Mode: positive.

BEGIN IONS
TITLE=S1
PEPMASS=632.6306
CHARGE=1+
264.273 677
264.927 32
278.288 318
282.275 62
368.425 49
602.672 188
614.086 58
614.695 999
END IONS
Best ion formula, uncertain: C42H82NO2+. A better scan would help confirm this. Much of the strong signal is not assigned to this ion. It comes off at 1499 s.

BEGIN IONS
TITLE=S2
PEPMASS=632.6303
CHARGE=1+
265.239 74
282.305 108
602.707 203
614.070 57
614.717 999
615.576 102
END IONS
Likely inorganic or metal-containing ion. Confidence 0.80. It comes off at 1505 s.

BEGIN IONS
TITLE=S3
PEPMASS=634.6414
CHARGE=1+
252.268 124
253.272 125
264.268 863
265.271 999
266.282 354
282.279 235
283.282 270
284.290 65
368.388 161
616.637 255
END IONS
Likely inorganic or metal-containing ion. A better scan would help confirm this. Confidence 0.54. It comes off at 1506 s.

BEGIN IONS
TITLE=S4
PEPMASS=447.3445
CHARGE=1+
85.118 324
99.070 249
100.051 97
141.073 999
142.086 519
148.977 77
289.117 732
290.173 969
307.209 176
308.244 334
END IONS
Best ion formula, uncertain: C28H47O4+. A better scan would help confirm this. Much of the strong signal is not assigned to this ion. It comes off at 1512 s.

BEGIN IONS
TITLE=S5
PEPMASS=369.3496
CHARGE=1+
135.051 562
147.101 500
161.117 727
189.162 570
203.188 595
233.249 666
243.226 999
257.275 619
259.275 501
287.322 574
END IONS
Composition C27H45+; not identified further. A better scan would help confirm this. Much of the strong signal is not assigned to this ion. It comes off at 1514 s.

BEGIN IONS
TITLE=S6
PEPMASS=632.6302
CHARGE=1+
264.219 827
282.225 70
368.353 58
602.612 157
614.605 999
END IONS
Composition C42H82NO2+; not identified further. A better scan would help confirm this. It comes off at 1517 s.

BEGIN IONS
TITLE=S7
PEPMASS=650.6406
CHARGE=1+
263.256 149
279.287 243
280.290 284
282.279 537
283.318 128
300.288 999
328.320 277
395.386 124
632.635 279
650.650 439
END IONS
C42H84NO3+; most likely C42H85NO4 as [M+H-H2O]+. No structure assigned. Class: Sphingolipids. Confidence 0.74. It comes off at 1517 s.
Fragment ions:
  282.279 = C18H36NO+
  300.288 = C18H38NO2+
  328.320 = C20H42NO2+
  395.386 = C26H51O2+
  650.650 = C42H84NO3+ precursor

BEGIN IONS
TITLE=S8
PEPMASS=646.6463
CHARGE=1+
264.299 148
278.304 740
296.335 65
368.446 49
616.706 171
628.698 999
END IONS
Composition C43H84NO2+; not identified further. A better scan would help confirm this. Much of the strong signal is not assigned to this ion. It comes off at 1522 s.

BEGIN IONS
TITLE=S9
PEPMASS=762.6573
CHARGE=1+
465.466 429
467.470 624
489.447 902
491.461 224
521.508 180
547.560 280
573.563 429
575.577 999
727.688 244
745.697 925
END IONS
Best ion formula, uncertain: C47H88NO6+. A better scan would help confirm this. It comes off at 1527 s.

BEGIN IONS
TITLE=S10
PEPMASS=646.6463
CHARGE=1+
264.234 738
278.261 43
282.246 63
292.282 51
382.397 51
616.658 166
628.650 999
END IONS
Composition C43H84NO2+; not identified further. A better scan would help confirm this. Much of the strong signal is not assigned to this ion. It comes off at 1532 s.

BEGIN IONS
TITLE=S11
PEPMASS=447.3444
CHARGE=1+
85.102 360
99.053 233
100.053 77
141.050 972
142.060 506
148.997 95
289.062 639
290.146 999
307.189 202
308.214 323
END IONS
Best ion formula, uncertain: C28H47O4+. Much of the strong signal is not assigned to this ion. It comes off at 1533 s.

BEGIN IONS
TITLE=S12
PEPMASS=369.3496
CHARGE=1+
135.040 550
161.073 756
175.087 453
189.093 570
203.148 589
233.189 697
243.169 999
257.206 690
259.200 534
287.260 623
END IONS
Composition C27H45+; not identified further. A better scan would help confirm this. Much of the strong signal is not assigned to this ion. It comes off at 1535 s.

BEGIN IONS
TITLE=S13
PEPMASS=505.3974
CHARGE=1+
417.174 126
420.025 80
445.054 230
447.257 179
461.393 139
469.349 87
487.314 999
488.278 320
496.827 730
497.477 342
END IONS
Best ion formula, uncertain: C30H53N2O4+. A better scan would help confirm this. Much of the strong signal is not assigned to this ion. It comes off at 1536 s.

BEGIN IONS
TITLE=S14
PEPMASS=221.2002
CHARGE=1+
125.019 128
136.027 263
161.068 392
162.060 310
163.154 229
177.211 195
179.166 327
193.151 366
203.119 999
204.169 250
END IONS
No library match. Formula: undetermined. Precursor loses CO2 to 177.211. It comes off at 1537 s.

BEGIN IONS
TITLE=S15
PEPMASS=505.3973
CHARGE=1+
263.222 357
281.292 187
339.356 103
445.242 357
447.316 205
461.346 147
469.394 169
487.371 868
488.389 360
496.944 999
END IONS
Best ion formula, uncertain: C30H53N2O4+. A better scan would help confirm this. It comes off at 1547 s.

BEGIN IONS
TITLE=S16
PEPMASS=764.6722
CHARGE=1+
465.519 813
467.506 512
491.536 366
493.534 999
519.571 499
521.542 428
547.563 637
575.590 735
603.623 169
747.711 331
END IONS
Composition C47H90NO6+; not identified further. A better scan would help confirm this. It comes off at 1550 s.

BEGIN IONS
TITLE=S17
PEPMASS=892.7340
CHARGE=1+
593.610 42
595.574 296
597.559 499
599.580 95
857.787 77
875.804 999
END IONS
Best ion formula, uncertain: C57H98NO6+. A better scan would help confirm this. Much of the strong signal is not assigned to this ion. It comes off at 1551 s.

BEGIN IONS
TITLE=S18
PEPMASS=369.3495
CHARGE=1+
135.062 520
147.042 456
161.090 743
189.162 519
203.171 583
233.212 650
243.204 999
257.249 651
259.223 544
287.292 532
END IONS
Composition C27H45+; not identified further. A better scan would help confirm this. Much of the strong signal is not assigned to this ion. It comes off at 1556 s.

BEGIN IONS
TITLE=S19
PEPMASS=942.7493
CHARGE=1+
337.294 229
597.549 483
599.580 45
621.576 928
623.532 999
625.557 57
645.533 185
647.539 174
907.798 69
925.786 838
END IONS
Best ion formula, uncertain: C61H100NO6+. It comes off at 1558 s.

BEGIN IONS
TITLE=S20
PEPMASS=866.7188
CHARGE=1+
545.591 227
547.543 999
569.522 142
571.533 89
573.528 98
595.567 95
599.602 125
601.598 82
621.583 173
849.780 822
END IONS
Best ion formula, uncertain: C55H96NO6+. It comes off at 1560 s.

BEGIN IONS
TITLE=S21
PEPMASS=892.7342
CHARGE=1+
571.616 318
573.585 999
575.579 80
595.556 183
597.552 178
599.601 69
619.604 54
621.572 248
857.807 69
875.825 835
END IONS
Best ion formula, uncertain: C57H98NO6+. It comes off at 1562 s.

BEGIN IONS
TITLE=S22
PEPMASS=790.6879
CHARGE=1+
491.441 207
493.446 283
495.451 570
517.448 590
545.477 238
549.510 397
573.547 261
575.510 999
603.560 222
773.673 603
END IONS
Best ion formula, uncertain: C49H92NO6+. Confidence 0.80. It comes off at 1568 s.
Fragment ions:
  517.448 = C33H59NO3+•
  545.477 = C32H65O6+
  573.547 = C38H71NO2+•

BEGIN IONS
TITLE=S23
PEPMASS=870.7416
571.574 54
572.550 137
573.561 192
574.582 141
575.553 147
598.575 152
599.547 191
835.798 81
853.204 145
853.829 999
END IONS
Best ion formula, uncertain: C55H98NO6+. The selected precursor is its M+2 isotope peak. It comes off at 1571 s.

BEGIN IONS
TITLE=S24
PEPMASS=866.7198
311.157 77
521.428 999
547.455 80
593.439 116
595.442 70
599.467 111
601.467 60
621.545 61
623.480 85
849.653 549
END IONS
Best ion formula, uncertain: C55H96NO6+. Much of the strong signal is not assigned to this ion. It comes off at 1572 s.

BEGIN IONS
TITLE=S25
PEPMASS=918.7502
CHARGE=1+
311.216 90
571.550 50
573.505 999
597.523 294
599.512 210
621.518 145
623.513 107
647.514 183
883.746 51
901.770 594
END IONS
Best ion formula, uncertain: C59H100NO6+. It comes off at 1577 s.

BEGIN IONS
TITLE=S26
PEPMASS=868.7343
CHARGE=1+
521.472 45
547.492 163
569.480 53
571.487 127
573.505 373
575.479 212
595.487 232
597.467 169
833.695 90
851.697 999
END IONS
Composition C55H98NO6+; not identified further. It comes off at 1581 s.

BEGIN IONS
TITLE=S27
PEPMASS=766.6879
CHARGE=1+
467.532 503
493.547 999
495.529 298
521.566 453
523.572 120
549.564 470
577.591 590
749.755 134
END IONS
Best ion formula, uncertain: C47H92NO6+. It comes off at 1585 s.

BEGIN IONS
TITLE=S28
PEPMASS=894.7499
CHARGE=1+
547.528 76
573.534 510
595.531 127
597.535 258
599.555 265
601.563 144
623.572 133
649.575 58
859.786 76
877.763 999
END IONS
Best ion formula, uncertain: C57H100NO6+. It comes off at 1585 s.

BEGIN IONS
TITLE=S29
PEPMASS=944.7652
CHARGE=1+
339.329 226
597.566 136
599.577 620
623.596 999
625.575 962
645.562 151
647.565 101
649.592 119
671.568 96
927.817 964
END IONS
Composition C61H102NO6+; not identified further. A better scan would help confirm this. It comes off at 1588 s.

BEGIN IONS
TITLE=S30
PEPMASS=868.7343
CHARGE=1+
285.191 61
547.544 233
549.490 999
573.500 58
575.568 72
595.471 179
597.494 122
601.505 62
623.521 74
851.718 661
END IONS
Best ion formula, uncertain: C55H98NO6+. A better scan would help confirm this. Confidence 0.81. It comes off at 1591 s.
Fragment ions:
  547.544 = C37H71O2+
  549.490 = C38H63NO+•
  595.471 = C39H63O4+
  623.521 = C38H71O6+

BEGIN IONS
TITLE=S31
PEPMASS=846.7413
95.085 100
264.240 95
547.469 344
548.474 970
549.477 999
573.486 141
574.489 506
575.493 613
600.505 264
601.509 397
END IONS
Composition C53H98NO6+; not identified further. The selected precursor is its M+2 isotope peak. It comes off at 1593 s.

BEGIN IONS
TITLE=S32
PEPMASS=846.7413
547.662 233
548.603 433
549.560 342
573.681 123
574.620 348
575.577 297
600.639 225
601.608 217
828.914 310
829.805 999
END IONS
Best ion formula, uncertain: C53H98NO6+. The selected precursor is its M+2 isotope peak. It comes off at 1593 s.

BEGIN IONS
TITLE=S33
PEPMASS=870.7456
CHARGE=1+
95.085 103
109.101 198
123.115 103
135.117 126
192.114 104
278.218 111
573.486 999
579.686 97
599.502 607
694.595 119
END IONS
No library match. Formula: undetermined. By mass alone: 109.101 C8H13+, 95.085 C7H11+. It comes off at 1593 s.

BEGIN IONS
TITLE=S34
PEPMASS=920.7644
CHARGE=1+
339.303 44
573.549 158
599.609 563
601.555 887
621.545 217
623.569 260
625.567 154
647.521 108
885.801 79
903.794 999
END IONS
Composition C59H102NO6+; not identified further. Class: Glycerolipids. Confidence 0.95. It comes off at 1596 s.
Fragment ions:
  339.303 = C25H39+
  599.609 = C42H79O+
  601.555 = C40H73O3+
  621.545 = C39H73O5+
  625.567 = C46H73+
  647.521 = C40H71O6+

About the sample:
Organism or sample type: Homo sapiens
Instrument: LTQ Velos ETD
This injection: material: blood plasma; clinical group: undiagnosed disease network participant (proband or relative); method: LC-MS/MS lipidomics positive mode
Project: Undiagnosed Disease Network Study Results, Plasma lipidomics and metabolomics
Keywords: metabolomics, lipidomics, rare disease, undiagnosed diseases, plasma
